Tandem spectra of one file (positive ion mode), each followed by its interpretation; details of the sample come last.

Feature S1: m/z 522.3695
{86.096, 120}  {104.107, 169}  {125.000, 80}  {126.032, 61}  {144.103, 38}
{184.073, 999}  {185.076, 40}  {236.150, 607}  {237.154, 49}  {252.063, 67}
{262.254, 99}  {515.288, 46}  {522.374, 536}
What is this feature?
Fragments with one fitting formula: 104.107 C5H14NO+, 86.096 C5H12N+. Often a marker: 104.107 (choline); isomers are possible. No formula scored well. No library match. tR 12.9 min.

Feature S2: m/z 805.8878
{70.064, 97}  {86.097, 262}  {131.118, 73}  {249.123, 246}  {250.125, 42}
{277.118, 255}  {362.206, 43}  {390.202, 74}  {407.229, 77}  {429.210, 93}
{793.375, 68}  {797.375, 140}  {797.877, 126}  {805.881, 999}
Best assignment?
Fragments with one fitting formula: 131.118 C6H15N2O+, 86.097 C5H12N+, 70.064 C4H8N+. Often a marker: 86.097 (leucine or isoleucine immonium), 70.064 (proline immonium); isomers are possible. No formula scored well. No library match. tR 9.5 min.

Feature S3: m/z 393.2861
{209.129, 101} [C11H17N2O2+]  {275.176, 48} [C16H23N2O2+]  {292.203, 178}  {293.185, 121} [C16H25N2O3+]  {302.188, 243} [C19H26O3+•]
{376.260, 999} [C21H34N3O3+ (loss of NH3)]  {377.264, 237}
Identity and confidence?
[M+NH4]+ of C21H33N3O3; best candidate, uncertain: CC(C)(C)C(=O)Nc1cc(NC(=O)C(C)(C)C)cc(NC(=O)C(C)(C)C)c1. Class: Benzene and substituted derivatives. (p = 0.67). tR 10.3 min.
Structure candidates for C21H33N3O3 [M+NH4]+, most likely first: CC(C)(C)C(=O)Nc1cc(NC(=O)C(C)(C)C)cc(NC(=O)C(C)(C)C)c1, p=67% | N-[3,5-bis(2-methylbutanoylamino)phenyl]-2-methylbutanamide, CCC(C)C(=O)Nc1cc(NC(=O)C(C)CC)cc(NC(=O)C(C)CC)c1, p=5% | something else, p=28%

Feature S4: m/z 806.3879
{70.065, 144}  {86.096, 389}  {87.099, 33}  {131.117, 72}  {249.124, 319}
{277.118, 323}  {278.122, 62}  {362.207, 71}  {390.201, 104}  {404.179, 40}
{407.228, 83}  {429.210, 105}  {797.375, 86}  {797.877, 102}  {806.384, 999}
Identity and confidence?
Fragments with one fitting formula: 86.096 C5H12N+, 70.065 C4H8N+. Often a marker: 86.096 (leucine or isoleucine immonium), 70.065 (proline immonium); isomers are possible. No formula scored well. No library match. tR 9.5 min.

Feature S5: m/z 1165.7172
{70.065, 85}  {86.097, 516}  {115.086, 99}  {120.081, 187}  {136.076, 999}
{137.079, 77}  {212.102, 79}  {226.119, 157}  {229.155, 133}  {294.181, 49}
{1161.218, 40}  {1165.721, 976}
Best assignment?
Fragments with one fitting formula: 120.081 C8H10N+, 115.086 C5H11N2O+, 86.097 C5H12N+, 70.065 C4H8N+. Often a marker: 120.081 (phenylalanine immonium), 86.097 (leucine or isoleucine immonium); isomers are possible. No formula scored well. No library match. tR 8.2 min.

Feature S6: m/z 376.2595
{108.045, 6}  {124.087, 6}  {125.071, 52} [C6H9N2O+]  {126.055, 47} [C6H8NO2+]  {191.118, 21} [C11H15N2O+]
{208.144, 72} [C11H18N3O+]  {209.129, 215} [C11H17N2O2+]  {210.114, 16}  {210.131, 25}  {218.129, 110} [C12H16N3O+]
{219.113, 30} [C12H15N2O2+]  {274.193, 19}  {275.175, 130} [C16H23N2O2+ (*c1cc(NC(=O)C(C)(C)C)cc(NC(=O)C(C)(C)C)c1)]  {276.179, 21}  {292.202, 243} [C16H26N3O2+ (*Nc1cc(NC(=O)C(C)(C)C)cc(NC(=O)C(C)(C)C)c1)]
{293.187, 99} [C16H25N2O3+ (loss of C5H9N)]  {294.191, 16}  {302.186, 197} [C17H24N3O2+ (loss of C4H10O)]  {303.189, 35}  {343.225, 9}
{358.248, 10} [C21H32N3O2+ (loss of H2O)]  {376.259, 999} [C21H34N3O3+ precursor]
Annotation?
Likely CC(C)(C)C(=O)Nc1cc(NC(=O)C(C)(C)C)cc(NC(=O)C(C)(C)C)c1 (C21H33N3O3, [M+H]+). Class: Benzene and substituted derivatives. (p = 0.71). tR 10.4 min.
Structure candidates for C21H33N3O3 [M+H]+, most likely first: CC(C)(C)C(=O)Nc1cc(NC(=O)C(C)(C)C)cc(NC(=O)C(C)(C)C)c1, p=71% | something else, p=29%

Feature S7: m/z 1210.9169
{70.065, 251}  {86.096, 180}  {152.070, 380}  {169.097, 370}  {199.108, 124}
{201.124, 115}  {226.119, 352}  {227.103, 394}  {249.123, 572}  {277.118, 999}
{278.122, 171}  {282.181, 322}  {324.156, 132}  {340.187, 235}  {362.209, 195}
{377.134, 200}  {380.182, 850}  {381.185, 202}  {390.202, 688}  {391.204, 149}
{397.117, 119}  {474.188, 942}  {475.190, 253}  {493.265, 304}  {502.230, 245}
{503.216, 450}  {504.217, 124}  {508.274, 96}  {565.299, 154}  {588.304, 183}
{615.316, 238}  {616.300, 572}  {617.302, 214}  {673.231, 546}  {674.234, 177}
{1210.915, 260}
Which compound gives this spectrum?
Fragments with one fitting formula: 86.096 C5H12N+, 70.065 C4H8N+. Often a marker: 86.096 (leucine or isoleucine immonium), 70.065 (proline immonium); isomers are possible. No formula scored well. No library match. tR 9.1 min.

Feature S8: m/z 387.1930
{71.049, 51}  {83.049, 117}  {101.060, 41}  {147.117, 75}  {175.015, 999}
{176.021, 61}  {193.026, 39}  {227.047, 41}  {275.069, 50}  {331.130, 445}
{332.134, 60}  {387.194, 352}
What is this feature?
Tentative composition C21H27N2O5+. tR 10.9 min.

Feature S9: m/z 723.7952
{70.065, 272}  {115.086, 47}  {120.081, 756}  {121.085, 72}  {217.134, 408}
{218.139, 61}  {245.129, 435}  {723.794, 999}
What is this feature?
Fragments with one fitting formula: 120.081 C8H10N+, 115.086 C5H11N2O+, 70.065 C4H8N+. Often a marker: 120.081 (phenylalanine immonium), 70.065 (proline immonium); isomers are possible. No formula scored well. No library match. tR 8.7 min.

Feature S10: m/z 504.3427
{79.054, 76} [C6H7+]  {81.070, 63} [C6H9+]  {86.097, 310} [C5H12N+]  {91.055, 89} [C7H7+]  {93.070, 80} [C7H9+]
{95.086, 53} [C7H11+]  {104.107, 999} [C5H14NO+]  {105.070, 99} [C8H9+]  {105.111, 48}  {107.086, 44} [C8H11+]
{119.086, 74} [C9H11+]  {121.102, 42} [C9H13+]  {134.097, 66} [C9H12N+]  {146.982, 216} [C2H5NaO4P+]  {361.274, 374} [C23H37O3+]
{362.279, 89}  {445.268, 338} [C21H43NaO6P+ (loss of C3H9N)]  {446.273, 65}  {504.342, 968} [C24H52NNaO6P+ precursor]
What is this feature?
Tentatively the lipid LPC O-16:0 (C24H52NO6P, [M+Na]+). (p = 0.58). tR 12.9 min.

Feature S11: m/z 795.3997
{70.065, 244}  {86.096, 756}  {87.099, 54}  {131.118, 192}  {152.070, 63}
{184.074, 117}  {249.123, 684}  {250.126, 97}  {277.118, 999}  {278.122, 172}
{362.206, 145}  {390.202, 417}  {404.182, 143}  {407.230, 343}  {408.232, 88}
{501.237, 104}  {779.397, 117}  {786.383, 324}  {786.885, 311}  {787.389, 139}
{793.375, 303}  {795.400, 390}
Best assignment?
Fragments with one fitting formula: 86.096 C5H12N+, 70.065 C4H8N+. Often a marker: 70.065 (proline immonium); isomers are possible. No formula scored well. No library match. tR 9.2 min.

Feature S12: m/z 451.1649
{82.989, 54} [H4O3P+]  {83.049, 295} [C5H7O+]  {117.010, 297}  {135.021, 149} [C4H8O3P+]  {147.021, 171} [C5H8O3P+]
{147.117, 48} [C11H15+]  {165.031, 328} [C5H10O4P+]  {175.016, 907} [C6H8O4P+]  {181.026, 157} [C5H10O5P+]  {227.047, 117} [C10H12O4P+]
{231.078, 150} [C10H16O4P+]  {275.068, 133}  {331.131, 411}  {377.092, 85} [C15H23O7P2+ (loss of C4H10O)]  {387.192, 130}
{395.102, 152} [C15H25O8P2+ (loss of C4H8)]  {433.152, 75} [C19H31O7P2+ (loss of H2O)]  {451.164, 999} [C19H33O8P2+ precursor]
Best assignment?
Tentative composition C19H33O8P2+. (p = 0.61). tR 9.6 min.

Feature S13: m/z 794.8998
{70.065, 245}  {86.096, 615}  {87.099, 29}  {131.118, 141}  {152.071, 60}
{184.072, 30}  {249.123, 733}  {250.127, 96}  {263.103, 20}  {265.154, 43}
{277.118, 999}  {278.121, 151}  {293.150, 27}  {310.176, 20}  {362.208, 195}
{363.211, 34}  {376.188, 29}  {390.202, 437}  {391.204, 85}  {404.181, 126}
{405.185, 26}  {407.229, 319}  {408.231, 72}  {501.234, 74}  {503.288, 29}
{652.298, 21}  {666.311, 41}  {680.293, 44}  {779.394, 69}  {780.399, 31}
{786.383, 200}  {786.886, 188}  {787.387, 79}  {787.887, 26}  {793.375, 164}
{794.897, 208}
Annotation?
Fragments with one fitting formula: 152.071 C8H10NO2+, 86.096 C5H12N+, 70.065 C4H8N+. Often a marker: 70.065 (proline immonium); isomers are possible. No formula scored well. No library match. tR 9.4 min.

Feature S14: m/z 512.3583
{86.097, 59} [C5H12N+]  {104.107, 999} [C5H14NO+]  {105.110, 45}  {132.102, 180} [C6H14NO2+]  {339.288, 34}
{512.358, 341} [C28H50NO7+ precursor]
Best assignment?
Tentatively LDGCC 18:3, CCC=CCC=CCC=CCCCCCCCC(=O)OCC(O)COC(OCC[N+](C)(C)C)C(=O)[O-] or a related isomer (C28H49NO7, [M+H]+). A better scan would help confirm this. (p = 0.68). tR 12.7 min.
Structure candidates for C28H49NO7 [M+H]+, most likely first: LDGCC 18:3, CCC=CCC=CCC=CCCCCCCCC(=O)OCC(O)COC(OCC[N+](C)(C)C)C(=O)[O-], p=25% | something else, p=75%

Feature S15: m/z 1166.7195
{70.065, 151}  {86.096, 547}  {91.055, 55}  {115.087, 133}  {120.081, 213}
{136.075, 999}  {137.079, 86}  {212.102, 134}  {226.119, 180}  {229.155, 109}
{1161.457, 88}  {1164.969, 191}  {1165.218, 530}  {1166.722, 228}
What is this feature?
Fragments with one fitting formula: 120.081 C8H10N+, 115.087 C5H11N2O+, 91.055 C7H7+, 86.096 C5H12N+, 70.065 C4H8N+. Often a marker: 120.081 (phenylalanine immonium), 86.096 (leucine or isoleucine immonium), 70.065 (proline immonium); isomers are possible. No formula scored well. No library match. tR 8.4 min.

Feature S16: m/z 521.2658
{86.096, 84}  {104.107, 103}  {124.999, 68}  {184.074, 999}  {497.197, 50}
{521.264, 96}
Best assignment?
Fragments with one fitting formula: 104.107 C5H14NO+, 86.096 C5H12N+. No formula scored well. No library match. tR 12.2 min.

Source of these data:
Sample origin: Orbicella faveolata
Instrument: impact II
Preparation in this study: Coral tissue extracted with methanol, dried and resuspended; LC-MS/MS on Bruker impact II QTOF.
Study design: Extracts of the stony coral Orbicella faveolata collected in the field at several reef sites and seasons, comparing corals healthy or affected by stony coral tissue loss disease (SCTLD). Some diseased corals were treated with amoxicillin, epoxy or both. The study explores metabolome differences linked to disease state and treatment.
This injection: setting: ECA; treatment: amoxicillin; health: healthy (SCTLD absent); time: Winter; material: coral tissue extract
Study: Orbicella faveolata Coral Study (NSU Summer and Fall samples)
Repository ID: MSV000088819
